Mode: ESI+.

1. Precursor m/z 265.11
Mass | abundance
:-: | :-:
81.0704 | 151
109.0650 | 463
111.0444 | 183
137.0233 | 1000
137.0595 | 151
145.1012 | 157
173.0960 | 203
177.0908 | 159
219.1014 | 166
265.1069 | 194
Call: By mass alone: 145.1012 C11H13+, 109.0650 C7H9O+, 81.0704 C6H9+. No confident formula. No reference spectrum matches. Retention 2.1 min.

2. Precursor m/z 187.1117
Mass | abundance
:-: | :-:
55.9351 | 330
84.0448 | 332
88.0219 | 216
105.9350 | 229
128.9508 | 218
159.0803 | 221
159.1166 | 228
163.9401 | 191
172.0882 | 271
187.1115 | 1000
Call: By mass alone: 159.1166 C12H15+. No confident formula. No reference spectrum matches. Retention 2.2 min.

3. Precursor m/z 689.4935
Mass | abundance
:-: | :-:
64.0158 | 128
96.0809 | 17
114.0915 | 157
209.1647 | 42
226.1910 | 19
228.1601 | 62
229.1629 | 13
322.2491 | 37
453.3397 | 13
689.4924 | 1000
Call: By mass alone: 114.0915 C6H12NO+, 96.0809 C6H10N+. No confident formula. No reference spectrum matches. Retention 2.6 min.

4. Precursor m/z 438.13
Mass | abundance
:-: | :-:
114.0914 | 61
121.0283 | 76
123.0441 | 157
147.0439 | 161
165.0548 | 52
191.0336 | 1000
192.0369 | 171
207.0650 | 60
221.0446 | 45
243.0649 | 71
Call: By mass alone: 123.0441 C7H7O2+, 114.0914 C6H12NO+. No confident formula. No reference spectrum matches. Retention 2.7 min.

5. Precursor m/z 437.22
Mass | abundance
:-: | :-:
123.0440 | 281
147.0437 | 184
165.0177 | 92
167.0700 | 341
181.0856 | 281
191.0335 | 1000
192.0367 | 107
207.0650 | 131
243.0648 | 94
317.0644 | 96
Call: By mass alone: 123.0440 C7H7O2+. No confident formula. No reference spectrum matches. Retention 2.8 min.

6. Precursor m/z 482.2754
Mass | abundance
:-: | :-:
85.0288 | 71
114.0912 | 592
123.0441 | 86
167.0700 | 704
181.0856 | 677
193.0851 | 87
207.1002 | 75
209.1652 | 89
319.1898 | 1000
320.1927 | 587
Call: By mass alone: 123.0441 C7H7O2+, 114.0912 C6H12NO+, 85.0288 C4H5O2+. No confident formula. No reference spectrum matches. Retention 2.8 min.

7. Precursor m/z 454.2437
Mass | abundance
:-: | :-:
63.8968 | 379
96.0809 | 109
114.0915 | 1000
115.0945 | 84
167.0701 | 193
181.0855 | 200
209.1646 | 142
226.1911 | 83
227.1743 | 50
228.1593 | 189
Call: By mass alone: 114.0915 C6H12NO+, 96.0809 C6H10N+. No confident formula. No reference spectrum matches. Retention 2.9 min.

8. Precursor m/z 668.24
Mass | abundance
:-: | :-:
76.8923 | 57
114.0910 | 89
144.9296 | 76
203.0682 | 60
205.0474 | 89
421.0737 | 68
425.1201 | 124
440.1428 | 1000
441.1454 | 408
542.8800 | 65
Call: The ion is C33H40NaO13+. What was isolated is the M+1 isotope of that ion. Retention 3.1 min.

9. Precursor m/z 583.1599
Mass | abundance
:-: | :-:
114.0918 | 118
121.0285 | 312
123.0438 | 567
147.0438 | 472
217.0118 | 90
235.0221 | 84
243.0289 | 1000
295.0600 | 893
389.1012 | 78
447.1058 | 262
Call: By mass alone: 123.0438 C7H7O2+, 114.0918 C6H12NO+. No confident formula. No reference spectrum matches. Retention 3.1 min.

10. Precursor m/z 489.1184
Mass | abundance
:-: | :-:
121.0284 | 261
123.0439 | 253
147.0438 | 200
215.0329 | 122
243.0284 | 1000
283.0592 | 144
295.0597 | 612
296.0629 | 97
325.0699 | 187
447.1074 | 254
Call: By mass alone: 123.0439 C7H7O2+. No confident formula. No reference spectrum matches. Retention 3.1 min.

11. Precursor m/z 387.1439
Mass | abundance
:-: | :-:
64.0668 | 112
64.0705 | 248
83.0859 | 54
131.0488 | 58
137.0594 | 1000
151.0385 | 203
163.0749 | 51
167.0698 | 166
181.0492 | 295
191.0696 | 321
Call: By mass alone: 131.0488 C9H7O+, 83.0859 C6H11+. No confident formula. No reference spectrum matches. Retention 3.2 min.

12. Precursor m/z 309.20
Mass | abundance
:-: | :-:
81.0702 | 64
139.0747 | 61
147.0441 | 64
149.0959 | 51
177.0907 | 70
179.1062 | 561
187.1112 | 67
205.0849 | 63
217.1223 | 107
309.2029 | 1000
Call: By mass alone: 149.0959 C10H13O+, 81.0702 C6H9+. No confident formula. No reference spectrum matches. Retention 3.3 min.

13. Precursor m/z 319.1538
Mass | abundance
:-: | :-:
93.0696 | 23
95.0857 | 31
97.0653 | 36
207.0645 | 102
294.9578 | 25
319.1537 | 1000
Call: By mass alone: 97.0653 C6H9O+, 95.0857 C7H11+, 93.0696 C7H9+. No confident formula. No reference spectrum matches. Retention 3.4 min.

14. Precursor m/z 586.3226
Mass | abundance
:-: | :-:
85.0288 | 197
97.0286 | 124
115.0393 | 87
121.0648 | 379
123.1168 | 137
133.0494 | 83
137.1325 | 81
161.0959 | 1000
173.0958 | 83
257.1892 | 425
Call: By mass alone: 137.1325 C10H17+, 123.1168 C9H15+, 121.0648 C8H9O+, 115.0393 C5H7O3+, 97.0286 C5H5O2+, 85.0288 C4H5O2+. No confident formula. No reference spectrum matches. Retention 3.6 min.

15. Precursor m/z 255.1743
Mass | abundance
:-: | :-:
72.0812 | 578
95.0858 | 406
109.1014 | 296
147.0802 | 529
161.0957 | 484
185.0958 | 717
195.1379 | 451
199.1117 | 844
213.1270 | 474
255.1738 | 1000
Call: By mass alone: 147.0802 C10H11O+, 109.1014 C8H13+, 95.0858 C7H11+. No confident formula. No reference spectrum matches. Retention 4.0 min.

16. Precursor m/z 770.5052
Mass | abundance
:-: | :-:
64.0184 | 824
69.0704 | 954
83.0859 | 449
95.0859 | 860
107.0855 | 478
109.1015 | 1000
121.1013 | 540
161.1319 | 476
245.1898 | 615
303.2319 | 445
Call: By mass alone: 109.1015 C8H13+, 107.0855 C8H11+, 95.0859 C7H11+, 83.0859 C6H11+, 69.0704 C5H9+, 64.0184 C4H2N+. No confident formula. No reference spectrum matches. Retention 5.8 min.

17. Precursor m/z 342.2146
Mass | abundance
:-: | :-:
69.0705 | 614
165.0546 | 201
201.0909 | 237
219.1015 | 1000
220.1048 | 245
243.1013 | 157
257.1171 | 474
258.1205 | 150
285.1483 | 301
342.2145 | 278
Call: The ion is C22H29O3+. What was isolated is the M+1 isotope of that ion. Retention 5.8 min.

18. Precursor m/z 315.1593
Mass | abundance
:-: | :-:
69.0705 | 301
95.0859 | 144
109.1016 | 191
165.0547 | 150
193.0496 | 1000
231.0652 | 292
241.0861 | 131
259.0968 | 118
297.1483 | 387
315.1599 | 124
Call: By mass alone: 109.1016 C8H13+, 95.0859 C7H11+. No confident formula. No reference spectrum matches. Retention 5.9 min.

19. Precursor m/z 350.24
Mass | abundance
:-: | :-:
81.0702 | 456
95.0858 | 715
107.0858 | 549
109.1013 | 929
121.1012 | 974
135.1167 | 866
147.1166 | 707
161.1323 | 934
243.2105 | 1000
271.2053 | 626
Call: By mass alone: 147.1166 C11H15+, 135.1167 C10H15+, 109.1013 C8H13+, 107.0858 C8H11+, 95.0858 C7H11+, 81.0702 C6H9+. No confident formula. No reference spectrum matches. Retention 6.0 min.

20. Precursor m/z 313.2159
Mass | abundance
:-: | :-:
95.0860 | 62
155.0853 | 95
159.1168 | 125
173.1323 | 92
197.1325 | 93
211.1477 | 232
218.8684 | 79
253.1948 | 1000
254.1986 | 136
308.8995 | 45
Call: By mass alone: 173.1323 C13H17+, 159.1168 C12H15+, 155.0853 C12H11+, 95.0860 C7H11+. No confident formula. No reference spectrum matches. Retention 6.1 min.

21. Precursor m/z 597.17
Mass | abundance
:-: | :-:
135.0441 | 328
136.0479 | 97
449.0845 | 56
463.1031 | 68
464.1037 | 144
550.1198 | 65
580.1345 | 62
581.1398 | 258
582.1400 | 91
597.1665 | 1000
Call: No confident formula. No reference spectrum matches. Retention 6.1 min.

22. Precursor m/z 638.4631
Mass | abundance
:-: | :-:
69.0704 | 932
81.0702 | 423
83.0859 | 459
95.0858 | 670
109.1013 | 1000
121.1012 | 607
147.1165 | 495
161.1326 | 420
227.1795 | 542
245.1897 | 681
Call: By mass alone: 161.1326 C12H17+, 147.1165 C11H15+, 109.1013 C8H13+, 95.0858 C7H11+, 83.0859 C6H11+, 81.0702 C6H9+, 69.0704 C5H9+. No confident formula. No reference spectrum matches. Retention 6.3 min.

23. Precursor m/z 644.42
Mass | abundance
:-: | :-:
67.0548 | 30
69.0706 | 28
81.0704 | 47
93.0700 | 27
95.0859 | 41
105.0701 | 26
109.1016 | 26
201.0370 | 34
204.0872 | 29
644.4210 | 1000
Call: By mass alone: 109.1016 C8H13+, 105.0701 C8H9+, 95.0859 C7H11+, 93.0700 C7H9+, 81.0704 C6H9+, 67.0548 C5H7+. No confident formula. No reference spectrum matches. Retention 6.3 min.

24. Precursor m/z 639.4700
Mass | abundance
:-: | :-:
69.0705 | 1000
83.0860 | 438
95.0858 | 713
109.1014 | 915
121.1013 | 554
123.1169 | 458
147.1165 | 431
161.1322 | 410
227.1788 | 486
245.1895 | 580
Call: By mass alone: 161.1322 C12H17+, 147.1165 C11H15+, 123.1169 C9H15+, 109.1014 C8H13+, 95.0858 C7H11+, 83.0860 C6H11+, 69.0705 C5H9+. No confident formula. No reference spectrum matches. Retention 6.3 min.

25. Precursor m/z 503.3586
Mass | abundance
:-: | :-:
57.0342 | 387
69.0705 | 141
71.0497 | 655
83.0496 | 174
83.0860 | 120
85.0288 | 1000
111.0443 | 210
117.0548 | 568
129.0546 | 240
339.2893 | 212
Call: By mass alone: 129.0546 C6H9O3+, 117.0548 C5H9O3+, 111.0443 C6H7O2+, 85.0288 C4H5O2+, 83.0860 C6H11+, 83.0496 C5H7O+, 71.0497 C4H7O+, 69.0705 C5H9+. No confident formula. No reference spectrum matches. Retention 6.6 min.

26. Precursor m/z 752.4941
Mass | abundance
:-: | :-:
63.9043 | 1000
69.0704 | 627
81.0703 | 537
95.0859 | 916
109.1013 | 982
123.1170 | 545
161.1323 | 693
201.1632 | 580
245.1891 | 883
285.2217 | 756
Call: By mass alone: 161.1323 C12H17+, 123.1170 C9H15+, 109.1013 C8H13+, 95.0859 C7H11+, 81.0703 C6H9+, 69.0704 C5H9+. No confident formula. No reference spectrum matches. Retention 6.6 min.

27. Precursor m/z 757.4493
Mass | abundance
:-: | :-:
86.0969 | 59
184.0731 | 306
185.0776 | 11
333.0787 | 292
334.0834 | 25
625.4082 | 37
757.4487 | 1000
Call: By mass alone: 86.0969 C5H12N+. No confident formula. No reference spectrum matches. Retention 6.7 min.

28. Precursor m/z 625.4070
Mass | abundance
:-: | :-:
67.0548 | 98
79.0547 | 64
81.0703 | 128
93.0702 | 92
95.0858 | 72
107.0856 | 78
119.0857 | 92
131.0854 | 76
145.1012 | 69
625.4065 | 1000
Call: By mass alone: 145.1012 C11H13+, 131.0854 C10H11+, 119.0857 C9H11+, 107.0856 C8H11+, 95.0858 C7H11+, 93.0702 C7H9+, 81.0703 C6H9+, 79.0547 C6H7+, 67.0548 C5H7+. No confident formula. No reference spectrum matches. Retention 7.2 min.

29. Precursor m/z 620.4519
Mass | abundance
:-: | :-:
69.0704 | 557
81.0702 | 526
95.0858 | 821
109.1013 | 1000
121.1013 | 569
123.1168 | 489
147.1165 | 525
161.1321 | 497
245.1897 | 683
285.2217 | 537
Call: By mass alone: 161.1321 C12H17+, 147.1165 C11H15+, 123.1168 C9H15+, 109.1013 C8H13+, 95.0858 C7H11+, 81.0702 C6H9+, 69.0704 C5H9+. No confident formula. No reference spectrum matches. Retention 7.2 min.

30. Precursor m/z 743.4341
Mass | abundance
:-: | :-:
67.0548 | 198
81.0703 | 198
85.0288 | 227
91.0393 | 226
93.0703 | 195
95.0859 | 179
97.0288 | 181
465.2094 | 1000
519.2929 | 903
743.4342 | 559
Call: By mass alone: 97.0288 C5H5O2+, 95.0859 C7H11+, 93.0703 C7H9+, 91.0393 C3H7O3+, 85.0288 C4H5O2+, 81.0703 C6H9+, 67.0548 C5H7+. No confident formula. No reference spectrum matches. Retention 7.3 min.

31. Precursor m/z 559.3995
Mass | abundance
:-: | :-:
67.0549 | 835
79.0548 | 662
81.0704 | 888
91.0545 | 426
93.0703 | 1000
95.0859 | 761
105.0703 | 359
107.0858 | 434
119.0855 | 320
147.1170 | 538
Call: By mass alone: 147.1170 C11H15+, 119.0855 C9H11+, 107.0858 C8H11+, 105.0703 C8H9+, 95.0859 C7H11+, 93.0703 C7H9+, 91.0545 C7H7+, 81.0704 C6H9+, 79.0548 C6H7+. Possible markers: 91.0545 (benzyl or tropylium). No confident formula. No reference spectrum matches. Retention 7.3 min.

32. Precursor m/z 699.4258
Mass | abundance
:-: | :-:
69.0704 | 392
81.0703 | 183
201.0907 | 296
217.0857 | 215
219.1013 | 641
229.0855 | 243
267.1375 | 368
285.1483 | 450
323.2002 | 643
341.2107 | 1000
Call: By mass alone: 81.0703 C6H9+, 69.0704 C5H9+. No confident formula. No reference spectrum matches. Retention 7.4 min.

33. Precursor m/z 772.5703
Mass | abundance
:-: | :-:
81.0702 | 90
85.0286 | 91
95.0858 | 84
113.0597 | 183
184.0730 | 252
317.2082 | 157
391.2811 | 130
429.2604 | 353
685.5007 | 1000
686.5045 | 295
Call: By mass alone: 113.0597 C6H9O2+, 95.0858 C7H11+, 85.0286 C4H5O2+, 81.0702 C6H9+. No confident formula. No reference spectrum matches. Retention 8.1 min.

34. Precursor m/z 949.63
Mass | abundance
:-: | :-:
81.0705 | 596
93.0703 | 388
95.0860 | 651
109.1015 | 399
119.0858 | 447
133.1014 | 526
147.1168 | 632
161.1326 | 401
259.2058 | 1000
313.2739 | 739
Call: By mass alone: 161.1326 C12H17+, 147.1168 C11H15+, 133.1014 C10H13+, 119.0858 C9H11+, 109.1015 C8H13+, 95.0860 C7H11+, 93.0703 C7H9+, 81.0705 C6H9+. No confident formula. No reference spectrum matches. Retention 8.2 min.

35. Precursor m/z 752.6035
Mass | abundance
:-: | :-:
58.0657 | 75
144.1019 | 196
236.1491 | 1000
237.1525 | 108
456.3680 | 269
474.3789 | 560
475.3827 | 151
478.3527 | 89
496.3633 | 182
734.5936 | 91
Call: By mass alone: 144.1019 C7H14NO2+, 58.0657 C3H8N+. No confident formula. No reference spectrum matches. Retention 8.3 min.

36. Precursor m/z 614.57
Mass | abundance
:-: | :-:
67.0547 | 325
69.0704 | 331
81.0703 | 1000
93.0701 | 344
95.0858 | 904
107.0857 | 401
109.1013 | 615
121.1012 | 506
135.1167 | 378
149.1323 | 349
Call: By mass alone: 149.1323 C11H17+, 135.1167 C10H15+, 109.1013 C8H13+, 107.0857 C8H11+, 95.0858 C7H11+, 93.0701 C7H9+, 81.0703 C6H9+, 69.0704 C5H9+, 67.0547 C5H7+. No confident formula. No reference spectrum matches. Retention 8.7 min.

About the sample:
Sample origin: Euphorbiaceae
Instrument: Q-Exactive Plus
Preparation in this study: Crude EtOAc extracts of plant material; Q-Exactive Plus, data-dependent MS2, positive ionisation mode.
Setting: New Caledonia
Method: Q-Exactive Plus, ddMS2, positive mode
Extract: ethyl acetate
Material: plant crude extract
Dataset: New Caledonian Euphorbiaceae part1
Accession: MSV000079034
